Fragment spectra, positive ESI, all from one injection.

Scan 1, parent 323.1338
175.0606 (129), 188.0684 (209), 189.0758 (383), 199.0605 (101, C9H11O5+), 216.0637 (250, C10H8N4O2+•), 217.0703 (160, C7H11N3O5+•), 231.0869 (251, C11H11N4O2+ (C3H8O3 lost)), 249.0978 (309, C11H13N4O3+ (C3H6O2 lost)), 259.0816 (163, C12H11N4O3+ (C2H8O2 lost)), 323.1343 (999, precursor)
Assignment: C14H19N4O5+; most likely C14H18N4O5 as [M+H]+. No structure assigned. RT 2.4 min.

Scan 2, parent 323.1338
175.0608 (135), 188.0689 (223), 189.0762 (428), 216.0639 (242, C10H8N4O2+•), 217.0712 (139, C10H9N4O2+), 231.0874 (226, C11H11N4O2+ (C3H8O3 lost)), 249.0979 (268, C11H13N4O3+ (C3H6O2 lost)), 259.0823 (179, C12H11N4O3+ (C2H8O2 lost)), 291.1077 (106, C13H15N4O4+ (CH4O lost)), 323.1342 (999, precursor)
Assignment: C14H19N4O5+; most likely C14H18N4O5 as [M+H]+. No structure assigned. RT 3.6 min.

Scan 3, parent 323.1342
173.0818 (107, C9H9N4+), 175.0602 (105), 188.0692 (174), 189.0761 (385), 216.0641 (237), 217.0711 (118, C10H9N4O2+), 231.0876 (177, C11H11N4O2+ (C3H8O3 lost)), 249.0985 (277, C11H13N4O3+ (C3H6O2 lost)), 259.0828 (134, C12H11N4O3+ (C2H8O2 lost)), 323.1348 (999, precursor)
Assignment: C14H19N4O5+; most likely C14H18N4O5 as [M+H]+. No structure assigned. RT 4.4 min.

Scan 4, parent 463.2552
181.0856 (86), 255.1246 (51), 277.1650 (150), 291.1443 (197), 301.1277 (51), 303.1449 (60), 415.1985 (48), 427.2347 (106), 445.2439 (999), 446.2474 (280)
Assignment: Neutral losses: H2O to 445.2439, 2 H2O to 427.2347. Formula candidates: C23H35N4O6+ 0.16. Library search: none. RT 6.4 min.

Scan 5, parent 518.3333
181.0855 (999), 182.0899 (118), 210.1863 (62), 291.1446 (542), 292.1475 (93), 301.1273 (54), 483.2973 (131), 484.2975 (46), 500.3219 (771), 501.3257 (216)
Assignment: Neutral losses: H2O to 500.3219, H2O + NH3 to 483.2973. No formula scored well. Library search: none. RT 7.7 min.

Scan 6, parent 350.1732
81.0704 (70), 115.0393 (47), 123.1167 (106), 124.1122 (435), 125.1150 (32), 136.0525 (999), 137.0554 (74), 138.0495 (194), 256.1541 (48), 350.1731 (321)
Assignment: Fragments with one fitting formula: 124.1122 C8H14N+, 123.1167 C9H15+, 81.0704 C6H9+. Formula candidates: C14H28N3O5S+ 0.12. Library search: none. RT 11.4 min.

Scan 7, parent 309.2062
85.0286 (458, C4H5O2+), 87.0445 (222, C4H7O2+), 115.0392 (999, C5H7O3+), 133.1007 (159, C10H13+), 165.0550 (108, C9H9O3+), 175.1115 (390, C12H15O+), 193.1231 (117, C12H17O2+), 221.1174 (884, C13H17O3+ (C5H12O lost)), 253.1441 (197, C14H21O4+ (C4H8 lost)), 309.2064 (259, precursor)
Assignment: C18H29O4+; most likely C18H28O4 as [M+H]+. No structure assigned. RT 11.6 min.

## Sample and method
Instrument: impact II
Preparation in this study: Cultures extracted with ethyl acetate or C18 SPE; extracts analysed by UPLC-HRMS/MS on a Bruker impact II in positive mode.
Extract: ethyl acetate
Medium: synthetic CF sputum medium (SCFM2)
Run type: medium control
Method: positive mode, impact II
Study: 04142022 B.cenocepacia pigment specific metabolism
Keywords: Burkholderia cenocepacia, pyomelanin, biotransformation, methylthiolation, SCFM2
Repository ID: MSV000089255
